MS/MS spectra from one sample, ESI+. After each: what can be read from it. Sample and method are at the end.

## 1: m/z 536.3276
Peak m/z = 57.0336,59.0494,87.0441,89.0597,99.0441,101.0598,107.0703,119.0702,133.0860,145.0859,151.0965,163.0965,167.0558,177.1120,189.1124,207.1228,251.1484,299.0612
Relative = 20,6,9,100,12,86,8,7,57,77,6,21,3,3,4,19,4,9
Likely formula C22H46O13 ([M+NH4]+, ion C22H50NO13+). (p = 0.87). Observed at 11.6 min.
Structure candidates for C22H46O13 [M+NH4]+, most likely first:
- OCCOCCOCCOCCOCC(O)COCC(O)COCCOCCOCCOCCO (in silico) 0.09
- OCCOCCOCCOCC(O)COCCOCCOCC(O)COCCOCCOCCO (in silico) 0.05
- OCCOCC(COCCO)(COCCO)COCC(COCCO)(COCCO)COCCO 0.03
- none of these 0.83
Fragment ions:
- 207.1228: C9H19O5+
- 163.0965: C7H15O4+
- 151.0965: C6H15O4+
- 145.0859: C7H13O3+
- 133.0860: C6H13O3+
- 119.0702: C5H11O3+
- 107.0703: C4H11O3+
- 101.0598: C5H9O2+
- 99.0441: C5H7O2+
- 89.0597: C4H9O2+
- 87.0441: C4H7O2+
- 59.0494: C3H7O+
- 57.0336: C3H5O+

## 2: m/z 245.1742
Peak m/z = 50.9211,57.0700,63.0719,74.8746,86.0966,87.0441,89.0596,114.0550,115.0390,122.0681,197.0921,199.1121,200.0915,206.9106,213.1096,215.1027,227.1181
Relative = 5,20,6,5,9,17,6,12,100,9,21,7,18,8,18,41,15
Best ion formula, uncertain: C13H25O4+. (p = 0.64). Observed at 11.6 min.
Fragment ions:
- 115.0390: C5H7O3+
- 89.0596: C4H9O2+
- 87.0441: C4H7O2+
- 57.0700: C4H9+

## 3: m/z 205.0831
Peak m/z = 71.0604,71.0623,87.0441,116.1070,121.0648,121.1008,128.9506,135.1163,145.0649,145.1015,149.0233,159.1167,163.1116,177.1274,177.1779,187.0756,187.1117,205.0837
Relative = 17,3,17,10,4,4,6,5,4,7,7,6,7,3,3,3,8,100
The ion is C10H14NaO3+. Another ion of the same compound would help confirm this. Observed at 11.8 min.

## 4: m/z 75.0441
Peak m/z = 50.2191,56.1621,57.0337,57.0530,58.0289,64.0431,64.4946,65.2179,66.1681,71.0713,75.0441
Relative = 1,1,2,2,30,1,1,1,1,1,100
Likely formula C3H6O2 ([M+H]+, ion C3H7O2+). Observed at 11.7 min.

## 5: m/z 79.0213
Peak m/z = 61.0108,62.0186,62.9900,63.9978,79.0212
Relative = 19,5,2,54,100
[M+H]+ of C2H6OS: Dimethyl sulfoxide, C[S+](C)[O-]. (p = 0.90). Observed at 11.6 min.
Structure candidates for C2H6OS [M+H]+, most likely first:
- Dimethyl sulfoxide, C[S+](C)[O-] 0.90
- none of these 0.10
Fragment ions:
- 79.0212: precursor
- 61.0108: C2H5S+ (loss of H2O)

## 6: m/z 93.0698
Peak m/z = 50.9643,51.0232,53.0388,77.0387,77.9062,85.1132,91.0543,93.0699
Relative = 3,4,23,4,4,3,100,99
The ion is C7H9+. Observed at 11.7 min.

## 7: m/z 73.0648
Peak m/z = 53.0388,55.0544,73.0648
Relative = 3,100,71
Likely formula C4H8O ([M+H]+, ion C4H9O+). (p = 0.95). Observed at 11.6 min.
Structure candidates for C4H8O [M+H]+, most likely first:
- Butanone, CCC(C)=O 0.47
- 2-methylpropanal, CC(C)C=O 0.11
- none of these 0.42
Fragment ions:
- 73.0648: precursor
- 55.0544: C4H7+ (loss of H2O)

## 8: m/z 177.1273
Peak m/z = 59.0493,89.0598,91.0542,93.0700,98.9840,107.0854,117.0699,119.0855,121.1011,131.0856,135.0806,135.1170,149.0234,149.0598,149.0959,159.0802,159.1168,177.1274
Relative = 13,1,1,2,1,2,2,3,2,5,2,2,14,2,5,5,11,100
The ion is C12H17O+. (p = 1.00). Observed at 11.8 min.
Fragment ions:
- 177.1274: precursor
- 159.1168: C12H15+ (loss of H2O)
- 149.0959: C10H13O+ (loss of C2H4)
- 135.1170: C10H15+ (loss of C2H2O)
- 135.0806: C9H11O+ (loss of C3H6)
- 131.0856: C10H11+ (loss of C2H6O)
- 121.1011: C9H13+ (loss of C3H4O)
- 119.0855: C9H11+ (loss of C3H6O)
- 117.0699: C9H9+ (loss of C3H8O)
- 107.0854: C8H11+ (loss of C4H6O)
- 93.0700: C7H9+ (loss of C5H8O)
- 91.0542: C7H7+ (loss of C5H10O)
- 59.0493: C3H7O+

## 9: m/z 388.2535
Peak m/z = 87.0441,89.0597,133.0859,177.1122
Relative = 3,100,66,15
Likely Octaethylene glycol, OCCOCCOCCOCCOCCOCCOCCOCCO (C16H34O9, [M+NH4]+). (p = 0.88). Observed at 11.6 min.
Structure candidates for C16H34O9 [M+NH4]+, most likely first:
- Octaethylene glycol, OCCOCCOCCOCCOCCOCCOCCOCCO 0.88
- none of these 0.12
Fragment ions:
- 177.1122: C8H17O4+ from *CCOCCOCCOCCO
- 133.0859: C6H13O3+ from *CCOCCOCCO
- 89.0597: C4H9O2+ from *CCOCCO

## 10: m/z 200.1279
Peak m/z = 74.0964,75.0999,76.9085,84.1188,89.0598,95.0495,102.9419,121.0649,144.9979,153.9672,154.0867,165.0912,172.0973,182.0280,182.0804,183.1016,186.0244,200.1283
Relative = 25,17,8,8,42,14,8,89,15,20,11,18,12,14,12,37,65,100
Best ion formula, uncertain: C10H18NO3+. This scan alone may not settle the call. (p = 0.86). Observed at 11.7 min.
Fragment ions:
- 200.1283: precursor
- 183.1016: C10H15O3+ (loss of NH3)
- 172.0973: C8H14NO3+ (loss of C2H4)
- 165.0912: C10H13O2+ (loss of H2O + NH3)
- 154.0867: C8H12NO2+ (loss of C2H6O)
- 121.0649: C8H9O+ (loss of C2H9NO2)
- 95.0495: C6H7O+
- 89.0598: C4H9O2+

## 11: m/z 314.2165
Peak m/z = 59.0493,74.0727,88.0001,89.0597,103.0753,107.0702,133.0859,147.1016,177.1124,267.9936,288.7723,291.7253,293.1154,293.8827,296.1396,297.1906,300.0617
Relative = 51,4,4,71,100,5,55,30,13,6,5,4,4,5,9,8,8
Likely hexaethylene glycol monomethyl ether, COCCOCCOCCOCCOCCOCCO (C13H28O7, [M+NH4]+). (p = 0.77). Observed at 11.8 min.
Structure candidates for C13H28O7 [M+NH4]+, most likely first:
- hexaethylene glycol monomethyl ether, COCCOCCOCCOCCOCCOCCO 0.77
- none of these 0.23
Fragment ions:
- 297.1906: C13H29O7+ (loss of NH3)
- 147.1016: C7H15O3+ from *CCOCCOCCOC
- 133.0859: C6H13O3+
- 107.0702: C4H11O3+ from *OCCOCCO
- 103.0753: C5H11O2+ from *CCOCCOC
- 89.0597: C4H9O2+
- 59.0493: C3H7O+

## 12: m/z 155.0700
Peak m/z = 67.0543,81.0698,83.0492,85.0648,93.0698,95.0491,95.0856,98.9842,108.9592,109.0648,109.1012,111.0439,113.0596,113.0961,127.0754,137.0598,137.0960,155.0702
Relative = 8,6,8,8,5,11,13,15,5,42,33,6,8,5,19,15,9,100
Best ion formula, uncertain: C8H11O3+. May be an in-source fragment. (p = 0.87). Observed at 11.7 min.
Fragment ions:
- 155.0702: precursor
- 137.0598: C8H9O2+ (loss of H2O)
- 127.0754: C7H11O2+ (loss of CO)
- 113.0596: C6H9O2+ (loss of C2H2O)
- 111.0439: C6H7O2+ (loss of C2H4O)
- 109.0648: C7H9O+ (loss of CH2O2)
- 95.0491: C6H7O+ (loss of C2H4O2)
- 93.0698: C7H9+ (loss of CH2O3)
- 85.0648: C5H9O+ (loss of C3H2O2)
- 83.0492: C5H7O+ (loss of C3H4O2)
- 81.0698: C6H9+ (loss of C2H2O3)
- 67.0543: C5H7+ (loss of C3H4O3)

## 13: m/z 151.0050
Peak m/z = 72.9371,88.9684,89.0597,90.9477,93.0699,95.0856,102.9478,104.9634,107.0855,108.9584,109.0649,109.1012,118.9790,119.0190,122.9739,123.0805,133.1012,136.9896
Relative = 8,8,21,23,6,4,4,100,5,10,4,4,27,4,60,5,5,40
Reads as inorganic or metal-containing ion. (p = 0.80). Observed at 11.7 min.

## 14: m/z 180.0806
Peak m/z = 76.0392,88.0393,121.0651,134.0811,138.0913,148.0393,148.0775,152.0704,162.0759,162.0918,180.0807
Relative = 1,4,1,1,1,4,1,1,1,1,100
Small ions: 88.0393 C3H6NO2+, 76.0392 C2H6NO2+. Formula: undetermined. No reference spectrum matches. Observed at 11.6 min.

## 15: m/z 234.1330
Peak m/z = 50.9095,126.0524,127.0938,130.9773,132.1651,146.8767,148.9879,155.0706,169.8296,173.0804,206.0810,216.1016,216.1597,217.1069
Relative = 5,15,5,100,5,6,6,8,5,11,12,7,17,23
Best ion formula, uncertain: C10H20NO5+. Another ion of the same compound would help confirm this. Observed at 11.7 min.

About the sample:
Mass spectrometer: Q Exactive HF
Run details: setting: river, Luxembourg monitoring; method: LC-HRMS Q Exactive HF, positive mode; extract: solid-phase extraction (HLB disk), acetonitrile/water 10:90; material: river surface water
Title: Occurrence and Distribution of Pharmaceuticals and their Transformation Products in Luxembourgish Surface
